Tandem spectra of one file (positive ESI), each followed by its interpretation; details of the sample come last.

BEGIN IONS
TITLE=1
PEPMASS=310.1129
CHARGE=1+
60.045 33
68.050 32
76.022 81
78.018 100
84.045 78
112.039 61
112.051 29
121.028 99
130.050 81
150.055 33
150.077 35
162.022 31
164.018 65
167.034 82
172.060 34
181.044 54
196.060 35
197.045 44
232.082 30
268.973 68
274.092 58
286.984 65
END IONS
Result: The ion is C11H20NO9+. Estimated probability 0.99. Retention 17 s.
Peak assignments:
m/z 274.092 C11H16NO7+
m/z 232.082 C9H14NO6+
m/z 197.045 C9H9O5+
m/z 196.060 C9H10NO4+
m/z 172.060 C7H10NO4+
m/z 167.034 C8H7O4+
m/z 150.055 C8H8NO2+
m/z 130.050 C5H8NO3+
m/z 121.028 C7H5O2+
m/z 112.039 C5H6NO2+
m/z 84.045 C4H6NO+
m/z 68.050 C4H6N+
m/z 60.045 C2H6NO+

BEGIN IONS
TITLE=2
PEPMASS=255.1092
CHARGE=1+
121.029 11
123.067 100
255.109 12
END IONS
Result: Ion formula probably C10H15N4O4+. Estimated probability 0.85. Retention 21 s.
Peak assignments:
m/z 255.109 C10H15N4O4+ precursor
m/z 123.067 C5H7N4+
m/z 121.029 C7H5O2+

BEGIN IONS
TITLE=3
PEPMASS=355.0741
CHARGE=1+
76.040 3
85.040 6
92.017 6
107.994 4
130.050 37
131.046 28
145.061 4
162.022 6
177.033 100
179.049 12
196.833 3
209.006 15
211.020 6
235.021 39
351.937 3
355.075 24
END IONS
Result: [M+H]+ of C10H18N4O6S2; probably Cys-Gly disulfide, NC(CSSCC(N)C(=O)NCC(=O)O)C(=O)NCC(=O)O or a near isomer. Likely class: Carboxylic acids and derivatives. Estimated probability 0.73. Retention 21 s.
Peak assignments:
m/z 355.075 C10H19N4O6S2+ precursor
m/z 235.021 C7H11N2O3S2+
m/z 211.020 C5H11N2O3S2+
m/z 209.006 C5H9N2O3S2+
m/z 179.049 C5H11N2O3S+
m/z 177.033 C5H9N2O3S+
m/z 162.022 C5H8NO3S+
m/z 131.046 C4H7N2O3+
m/z 130.050 C5H8NO3+
m/z 107.994 C2H6NS2+
m/z 92.017 C2H6NOS+
m/z 85.040 C3H5N2O+
Candidates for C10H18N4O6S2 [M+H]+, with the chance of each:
Cys-Gly disulfide, NC(CSSCC(N)C(=O)NCC(=O)O)C(=O)NCC(=O)O: 0.73
not listed: 0.27

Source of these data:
MS platform: Q Exactive
Preparation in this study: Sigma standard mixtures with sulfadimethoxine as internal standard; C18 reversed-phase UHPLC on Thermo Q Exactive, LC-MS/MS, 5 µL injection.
Run details: run type: standard; material: Sigma chemical standard mixture; method: C18 reversed-phase UHPLC, Q Exactive, LC-MS/MS
Dataset: ONR - Primary - Standards
Repository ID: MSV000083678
